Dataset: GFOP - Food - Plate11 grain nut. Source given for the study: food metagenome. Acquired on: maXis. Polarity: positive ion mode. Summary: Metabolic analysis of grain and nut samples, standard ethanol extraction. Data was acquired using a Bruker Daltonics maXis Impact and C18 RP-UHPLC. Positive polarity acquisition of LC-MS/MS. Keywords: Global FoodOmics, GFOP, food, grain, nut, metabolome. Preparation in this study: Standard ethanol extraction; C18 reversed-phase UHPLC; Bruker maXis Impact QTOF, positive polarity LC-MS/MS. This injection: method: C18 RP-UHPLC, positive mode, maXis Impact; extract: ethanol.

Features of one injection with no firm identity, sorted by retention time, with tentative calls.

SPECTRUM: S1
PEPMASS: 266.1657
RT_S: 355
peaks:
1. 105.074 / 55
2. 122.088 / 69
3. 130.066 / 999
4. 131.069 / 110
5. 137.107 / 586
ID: Ion C17H20N3+, likely [M+H]+ of C17H19N3; structure open. Class: Indoles and derivatives.

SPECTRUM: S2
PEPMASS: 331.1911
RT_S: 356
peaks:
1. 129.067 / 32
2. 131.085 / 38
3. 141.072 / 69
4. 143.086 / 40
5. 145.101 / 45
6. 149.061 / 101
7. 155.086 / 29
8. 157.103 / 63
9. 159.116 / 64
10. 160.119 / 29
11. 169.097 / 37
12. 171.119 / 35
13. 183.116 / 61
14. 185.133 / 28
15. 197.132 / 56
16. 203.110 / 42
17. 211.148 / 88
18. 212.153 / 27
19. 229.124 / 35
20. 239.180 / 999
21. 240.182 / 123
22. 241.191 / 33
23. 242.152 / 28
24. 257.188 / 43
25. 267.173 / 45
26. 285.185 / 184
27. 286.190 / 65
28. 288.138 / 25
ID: Precursor loses CH2O2 to 285.185. Candidate ion formulas, none certain: C20H27O4+ (score 0.84, explains 42%). The first would be C20H26O4 as [M+H]+. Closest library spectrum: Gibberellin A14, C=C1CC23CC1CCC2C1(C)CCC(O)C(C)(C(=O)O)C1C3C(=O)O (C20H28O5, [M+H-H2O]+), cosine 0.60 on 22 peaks; too weak to name it.

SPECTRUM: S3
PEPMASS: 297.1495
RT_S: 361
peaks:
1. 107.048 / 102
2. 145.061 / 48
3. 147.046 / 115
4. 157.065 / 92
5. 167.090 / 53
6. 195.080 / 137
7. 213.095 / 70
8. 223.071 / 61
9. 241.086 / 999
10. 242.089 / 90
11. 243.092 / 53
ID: Candidate ion formulas, none certain: C19H21O3+ (score 0.43, explains 34%). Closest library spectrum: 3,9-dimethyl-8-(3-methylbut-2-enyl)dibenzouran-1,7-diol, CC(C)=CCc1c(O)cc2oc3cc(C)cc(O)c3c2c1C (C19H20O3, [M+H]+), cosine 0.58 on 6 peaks; too weak to name it.

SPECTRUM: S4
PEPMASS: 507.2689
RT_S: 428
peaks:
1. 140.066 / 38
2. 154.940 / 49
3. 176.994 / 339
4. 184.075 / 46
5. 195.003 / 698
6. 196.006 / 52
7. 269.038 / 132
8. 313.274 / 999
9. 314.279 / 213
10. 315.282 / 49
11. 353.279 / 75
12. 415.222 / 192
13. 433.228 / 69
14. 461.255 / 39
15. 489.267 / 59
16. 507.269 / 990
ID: Probably LPG 16:0, C22H45O9P, as [M+Na]+. This ion alone may not settle the call.

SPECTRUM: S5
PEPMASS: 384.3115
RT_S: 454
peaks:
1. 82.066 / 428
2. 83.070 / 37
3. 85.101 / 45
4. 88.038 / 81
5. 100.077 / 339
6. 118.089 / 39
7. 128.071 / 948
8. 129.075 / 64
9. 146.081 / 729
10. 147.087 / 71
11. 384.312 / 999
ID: By mass alone: 146.081 C6H12NO3+, 128.071 C6H10NO2+.

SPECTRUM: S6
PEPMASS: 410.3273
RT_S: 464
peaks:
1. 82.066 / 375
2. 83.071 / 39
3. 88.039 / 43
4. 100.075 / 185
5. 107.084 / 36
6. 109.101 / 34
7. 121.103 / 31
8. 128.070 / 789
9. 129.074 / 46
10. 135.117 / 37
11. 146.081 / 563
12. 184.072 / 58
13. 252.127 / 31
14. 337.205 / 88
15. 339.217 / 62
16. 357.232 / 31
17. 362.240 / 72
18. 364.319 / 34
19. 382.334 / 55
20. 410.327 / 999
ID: Ion C24H44NO4+, likely [M+H]+ of C24H43NO4; structure open. Class: Carboxylic acids and derivatives.
Possible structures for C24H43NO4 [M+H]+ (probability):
  CCCCCCCCC=CCCCCCCCC(=O)OC1CC(C(=O)O)N(C)C1 (in silico), p=0.13
  CCCCCCCCC=CCCCCCCCC(=O)OC1CCNC(C(=O)O)C1 (in silico), p=0.04
  other, p=0.83

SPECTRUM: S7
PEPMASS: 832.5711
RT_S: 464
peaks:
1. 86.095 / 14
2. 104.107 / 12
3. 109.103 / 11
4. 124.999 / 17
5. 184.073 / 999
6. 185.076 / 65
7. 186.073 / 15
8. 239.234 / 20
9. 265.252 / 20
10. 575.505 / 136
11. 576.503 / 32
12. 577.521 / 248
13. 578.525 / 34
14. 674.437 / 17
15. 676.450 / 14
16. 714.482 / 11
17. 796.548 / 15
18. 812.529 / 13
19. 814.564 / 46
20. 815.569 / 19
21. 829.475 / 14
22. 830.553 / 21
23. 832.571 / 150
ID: Tentatively CCCCCCC=CCCCCCCCC(=O)OCC(COP(=O)([O-])OCC[N+](C)(C)C)OC(=O)CCCCCCC1C(O)CC(O)C1C=CC(O)CCCCC or a related isomer (C44H82NO11P, [M+H]+).

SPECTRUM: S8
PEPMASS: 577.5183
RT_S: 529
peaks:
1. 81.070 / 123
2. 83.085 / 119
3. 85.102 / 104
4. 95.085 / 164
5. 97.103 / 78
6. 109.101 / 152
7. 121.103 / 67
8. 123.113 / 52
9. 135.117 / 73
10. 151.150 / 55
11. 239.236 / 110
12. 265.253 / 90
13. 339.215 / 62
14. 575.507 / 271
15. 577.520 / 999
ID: The ion is C37H69O4+.

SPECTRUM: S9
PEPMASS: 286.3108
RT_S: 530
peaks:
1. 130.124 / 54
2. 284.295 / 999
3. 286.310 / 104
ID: The ion is C18H40NO+.

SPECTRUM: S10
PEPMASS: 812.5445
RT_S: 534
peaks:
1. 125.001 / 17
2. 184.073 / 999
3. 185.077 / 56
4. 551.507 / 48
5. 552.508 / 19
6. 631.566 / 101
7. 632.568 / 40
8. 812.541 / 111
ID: Ion C44H79NO10P+, likely [M+H]+ of C44H78NO10P; structure open. Class: Glycerophospholipids.

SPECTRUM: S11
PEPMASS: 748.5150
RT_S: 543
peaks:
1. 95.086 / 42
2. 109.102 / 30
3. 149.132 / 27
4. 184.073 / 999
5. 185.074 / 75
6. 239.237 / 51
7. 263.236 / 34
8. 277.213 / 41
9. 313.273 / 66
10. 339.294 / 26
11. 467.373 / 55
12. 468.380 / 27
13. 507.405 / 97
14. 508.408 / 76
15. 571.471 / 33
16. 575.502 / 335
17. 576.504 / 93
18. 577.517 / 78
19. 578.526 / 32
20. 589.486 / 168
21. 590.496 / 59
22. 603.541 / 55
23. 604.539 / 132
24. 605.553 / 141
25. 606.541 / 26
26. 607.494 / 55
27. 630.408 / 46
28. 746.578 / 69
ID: Ion formula probably C39H75NO10P+. This scan alone may not settle the call.

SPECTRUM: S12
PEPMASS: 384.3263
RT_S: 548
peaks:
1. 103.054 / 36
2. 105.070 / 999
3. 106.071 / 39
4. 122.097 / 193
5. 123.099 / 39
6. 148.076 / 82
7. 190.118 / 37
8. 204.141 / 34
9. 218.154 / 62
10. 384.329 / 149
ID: Ion C26H42NO+, likely [M+H]+ of C26H41NO; structure open. Class: Fatty Acyls.

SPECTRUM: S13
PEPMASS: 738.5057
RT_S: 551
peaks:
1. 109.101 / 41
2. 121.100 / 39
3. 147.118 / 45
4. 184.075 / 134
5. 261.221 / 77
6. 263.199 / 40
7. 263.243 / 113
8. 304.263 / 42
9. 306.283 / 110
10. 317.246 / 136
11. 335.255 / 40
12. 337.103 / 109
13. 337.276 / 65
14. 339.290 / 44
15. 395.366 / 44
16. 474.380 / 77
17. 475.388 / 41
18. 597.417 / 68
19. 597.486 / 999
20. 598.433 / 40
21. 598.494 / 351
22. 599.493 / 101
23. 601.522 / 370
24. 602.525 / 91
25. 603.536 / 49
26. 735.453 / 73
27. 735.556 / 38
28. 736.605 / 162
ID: Precursor loses C2H8NO4P to 597.486. The ion is C41H73NO8P+.

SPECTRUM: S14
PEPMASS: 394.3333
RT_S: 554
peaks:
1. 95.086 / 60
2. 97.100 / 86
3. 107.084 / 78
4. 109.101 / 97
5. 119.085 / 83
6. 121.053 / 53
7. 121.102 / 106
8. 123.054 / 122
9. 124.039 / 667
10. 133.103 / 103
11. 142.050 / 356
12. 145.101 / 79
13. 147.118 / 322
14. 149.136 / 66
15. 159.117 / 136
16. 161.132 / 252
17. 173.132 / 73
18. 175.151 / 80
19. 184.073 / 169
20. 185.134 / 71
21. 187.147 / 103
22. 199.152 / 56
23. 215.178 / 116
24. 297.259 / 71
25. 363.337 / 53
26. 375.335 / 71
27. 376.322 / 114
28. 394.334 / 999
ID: By mass alone: 159.117 C12H15+, 147.118 C11H15+, 142.050 C6H8NO3+, 119.085 C9H11+, 109.101 C8H13+.

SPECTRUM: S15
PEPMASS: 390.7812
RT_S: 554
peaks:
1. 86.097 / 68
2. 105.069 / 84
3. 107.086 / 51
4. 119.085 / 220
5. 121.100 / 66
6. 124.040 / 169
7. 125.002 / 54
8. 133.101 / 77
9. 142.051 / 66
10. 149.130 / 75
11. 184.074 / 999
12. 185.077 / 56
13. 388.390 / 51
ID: By mass alone: 133.101 C10H13+, 124.040 C6H6NO2+, 107.086 C8H11+, 86.097 C5H12N+.

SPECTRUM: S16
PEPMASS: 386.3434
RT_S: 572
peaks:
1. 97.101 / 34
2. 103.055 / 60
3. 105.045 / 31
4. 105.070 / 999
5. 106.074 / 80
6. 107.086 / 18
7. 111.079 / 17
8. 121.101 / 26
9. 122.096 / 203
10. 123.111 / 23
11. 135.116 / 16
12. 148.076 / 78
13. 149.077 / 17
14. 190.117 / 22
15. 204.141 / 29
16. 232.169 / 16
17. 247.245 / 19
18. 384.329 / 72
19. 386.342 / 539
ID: Tentatively the lipid FA 18:1 amide of phenethylamine (C26H43NO, [M+H]+).

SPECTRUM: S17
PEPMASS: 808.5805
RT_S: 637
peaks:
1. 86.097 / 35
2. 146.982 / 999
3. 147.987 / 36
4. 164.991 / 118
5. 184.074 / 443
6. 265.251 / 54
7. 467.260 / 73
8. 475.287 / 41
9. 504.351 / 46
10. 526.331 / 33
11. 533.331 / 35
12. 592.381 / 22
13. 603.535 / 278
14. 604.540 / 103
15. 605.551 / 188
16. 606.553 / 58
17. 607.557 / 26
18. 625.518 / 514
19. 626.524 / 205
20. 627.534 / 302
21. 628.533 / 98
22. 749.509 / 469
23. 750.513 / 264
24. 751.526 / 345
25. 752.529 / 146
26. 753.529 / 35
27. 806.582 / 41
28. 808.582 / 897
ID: Precursor loses C3H9N to 749.509. The ion is C44H84NNaO8P+.

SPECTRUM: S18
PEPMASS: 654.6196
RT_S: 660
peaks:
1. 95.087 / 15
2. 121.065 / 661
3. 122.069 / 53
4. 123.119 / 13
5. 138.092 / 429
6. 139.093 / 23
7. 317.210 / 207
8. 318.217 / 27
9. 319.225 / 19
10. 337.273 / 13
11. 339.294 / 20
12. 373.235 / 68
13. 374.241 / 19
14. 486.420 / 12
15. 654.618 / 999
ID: Ion formula probably C44H80NO2+.

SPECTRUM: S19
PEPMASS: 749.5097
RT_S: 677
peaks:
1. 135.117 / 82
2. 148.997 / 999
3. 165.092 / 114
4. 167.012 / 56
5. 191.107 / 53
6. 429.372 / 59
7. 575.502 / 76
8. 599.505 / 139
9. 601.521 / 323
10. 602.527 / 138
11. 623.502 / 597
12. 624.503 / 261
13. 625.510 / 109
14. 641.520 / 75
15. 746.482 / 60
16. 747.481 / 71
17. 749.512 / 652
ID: Ion C41H75NaO8P+, likely [M+Na]+ of C41H75O8P; structure open.
Possible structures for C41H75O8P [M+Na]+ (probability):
  CCCCCC=CCC=CCCCCCCCC(=O)OC(COC(=O)CCCCCCCC=CCCCCCCCC)COP(=O)(O)OCC, p=0.30
  CCCCCC=CCC=CCC=CCCCCCCC(=O)OC(COC(=O)CCCCCCCCCCCCCCC)COP(=O)(O)OCC, p=0.09
  other, p=0.61
